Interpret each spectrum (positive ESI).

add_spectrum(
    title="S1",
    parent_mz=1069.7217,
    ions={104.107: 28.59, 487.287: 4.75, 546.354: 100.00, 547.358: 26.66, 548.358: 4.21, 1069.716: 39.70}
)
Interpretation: Ion formula C52H108N2NaO14P2+; adduct and structure open. Much of the strong signal is not assigned to this ion. Observed at 425 s.

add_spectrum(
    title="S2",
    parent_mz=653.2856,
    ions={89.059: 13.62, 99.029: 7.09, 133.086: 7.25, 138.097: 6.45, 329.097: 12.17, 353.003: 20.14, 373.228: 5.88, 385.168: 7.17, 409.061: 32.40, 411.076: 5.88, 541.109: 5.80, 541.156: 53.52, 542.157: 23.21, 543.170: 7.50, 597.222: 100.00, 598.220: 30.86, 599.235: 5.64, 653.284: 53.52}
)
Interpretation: Neutral losses: C4H8 to 597.222. Fragments with one fitting formula: 133.086 C6H13O3+. No formula scored well. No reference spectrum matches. Observed at 531 s.

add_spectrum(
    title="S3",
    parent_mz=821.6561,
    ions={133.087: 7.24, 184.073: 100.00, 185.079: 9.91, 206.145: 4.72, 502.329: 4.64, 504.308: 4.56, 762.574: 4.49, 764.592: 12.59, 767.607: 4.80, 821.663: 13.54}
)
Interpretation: Likely formula C48H89N2O6P ([M+H]+, ion C48H90N2O6P+). (p = 0.83). Observed at 486 s.

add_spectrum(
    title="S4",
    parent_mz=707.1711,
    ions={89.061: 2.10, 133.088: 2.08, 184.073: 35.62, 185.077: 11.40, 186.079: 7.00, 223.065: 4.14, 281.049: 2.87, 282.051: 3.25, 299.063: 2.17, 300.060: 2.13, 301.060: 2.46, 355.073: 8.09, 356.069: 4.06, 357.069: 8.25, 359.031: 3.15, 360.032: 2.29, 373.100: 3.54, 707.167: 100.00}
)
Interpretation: No formula scored well. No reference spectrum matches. Observed at 571 s.

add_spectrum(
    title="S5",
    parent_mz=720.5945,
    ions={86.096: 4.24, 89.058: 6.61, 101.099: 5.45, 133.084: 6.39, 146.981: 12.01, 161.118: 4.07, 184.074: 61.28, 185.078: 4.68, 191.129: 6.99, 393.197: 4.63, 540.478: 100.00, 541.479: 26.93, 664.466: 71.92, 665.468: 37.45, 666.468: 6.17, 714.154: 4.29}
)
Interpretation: Likely formula C40H82NO7P ([M+H]+, ion C40H83NO7P+). Observed at 570 s.

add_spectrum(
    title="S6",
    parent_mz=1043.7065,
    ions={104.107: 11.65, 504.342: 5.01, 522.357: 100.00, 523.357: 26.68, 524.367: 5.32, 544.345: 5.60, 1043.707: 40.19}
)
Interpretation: Ion formula C52H105N2O14P2+; adduct and structure open. Much of the strong signal is not assigned to this ion. Observed at 399 s.

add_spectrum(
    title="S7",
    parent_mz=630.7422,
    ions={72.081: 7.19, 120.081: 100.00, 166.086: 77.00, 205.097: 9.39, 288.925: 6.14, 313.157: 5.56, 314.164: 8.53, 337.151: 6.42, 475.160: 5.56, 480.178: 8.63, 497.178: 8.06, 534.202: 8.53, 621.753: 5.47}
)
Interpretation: Fragments with one fitting formula: 120.081 C8H10N+, 72.081 C4H10N+. No formula scored well. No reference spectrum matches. Observed at 225 s.

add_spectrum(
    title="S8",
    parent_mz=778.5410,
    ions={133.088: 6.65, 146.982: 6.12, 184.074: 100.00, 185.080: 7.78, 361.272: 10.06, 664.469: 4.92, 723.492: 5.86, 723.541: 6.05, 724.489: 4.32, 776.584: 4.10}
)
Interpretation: Likely formula C44H76NO8P ([M+H]+, ion C44H77NO8P+). Class: Glycerophospholipids. (p = 0.98). Observed at 585 s.

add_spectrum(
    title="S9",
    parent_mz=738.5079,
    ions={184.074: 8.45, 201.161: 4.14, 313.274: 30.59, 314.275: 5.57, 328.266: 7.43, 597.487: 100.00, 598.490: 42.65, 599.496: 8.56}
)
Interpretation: Ion formula C41H73NO8P+; adduct and structure open. Observed at 597 s.

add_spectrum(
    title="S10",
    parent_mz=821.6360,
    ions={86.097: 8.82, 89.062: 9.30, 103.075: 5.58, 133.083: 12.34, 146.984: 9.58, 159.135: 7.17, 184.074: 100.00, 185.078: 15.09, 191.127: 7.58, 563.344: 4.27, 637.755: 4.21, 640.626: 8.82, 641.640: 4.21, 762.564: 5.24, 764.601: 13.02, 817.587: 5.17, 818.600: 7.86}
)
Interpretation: Fragments with one fitting formula: 103.075 C5H11O2+, 86.097 C5H12N+. No formula scored well. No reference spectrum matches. Observed at 520 s.

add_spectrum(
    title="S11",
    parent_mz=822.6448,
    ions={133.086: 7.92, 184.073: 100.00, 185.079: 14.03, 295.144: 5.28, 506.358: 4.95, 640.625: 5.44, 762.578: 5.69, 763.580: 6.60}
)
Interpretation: A weak lead: PC 36:1;O, C44H86NO9P, [M+NH4]+. What was isolated is the M+1 isotope of that ion. (p = 0.68). Observed at 491 s.

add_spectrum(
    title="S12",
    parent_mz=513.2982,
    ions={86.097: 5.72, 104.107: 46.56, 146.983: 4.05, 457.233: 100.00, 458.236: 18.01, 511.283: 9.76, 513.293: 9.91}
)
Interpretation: Fragments with one fitting formula: 104.107 C5H14NO+, 86.097 C5H12N+. No formula scored well. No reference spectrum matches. Observed at 364 s.

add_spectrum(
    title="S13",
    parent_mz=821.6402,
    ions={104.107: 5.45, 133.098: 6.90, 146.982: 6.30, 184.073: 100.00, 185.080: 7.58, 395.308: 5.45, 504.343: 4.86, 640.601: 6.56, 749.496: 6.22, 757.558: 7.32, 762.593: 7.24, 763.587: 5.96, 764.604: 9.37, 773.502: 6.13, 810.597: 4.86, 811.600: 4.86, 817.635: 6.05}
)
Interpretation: Probably PC 36:1;O, C44H86NO9P, as [M+NH4]+. (p = 0.73). Observed at 492 s.

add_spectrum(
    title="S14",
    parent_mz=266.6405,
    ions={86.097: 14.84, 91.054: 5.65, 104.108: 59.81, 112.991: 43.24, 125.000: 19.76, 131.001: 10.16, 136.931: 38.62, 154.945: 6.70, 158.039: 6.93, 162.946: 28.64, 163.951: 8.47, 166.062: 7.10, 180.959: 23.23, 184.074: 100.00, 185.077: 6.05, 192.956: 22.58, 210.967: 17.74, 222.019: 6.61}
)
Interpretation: No formula scored well. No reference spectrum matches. Observed at 364 s.

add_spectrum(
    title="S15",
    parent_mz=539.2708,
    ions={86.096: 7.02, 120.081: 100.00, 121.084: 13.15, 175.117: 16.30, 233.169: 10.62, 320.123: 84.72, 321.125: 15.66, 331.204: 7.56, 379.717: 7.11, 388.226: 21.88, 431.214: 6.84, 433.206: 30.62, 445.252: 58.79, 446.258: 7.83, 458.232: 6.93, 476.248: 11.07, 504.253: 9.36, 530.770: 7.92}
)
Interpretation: Fragments with one fitting formula: 120.081 C8H10N+, 86.096 C5H12N+. No formula scored well. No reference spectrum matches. Observed at 186 s.

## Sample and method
Species: Homo sapiens
Acquired on: maXis
Clinical group: inflammatory bowel disease
Material: blood serum
Data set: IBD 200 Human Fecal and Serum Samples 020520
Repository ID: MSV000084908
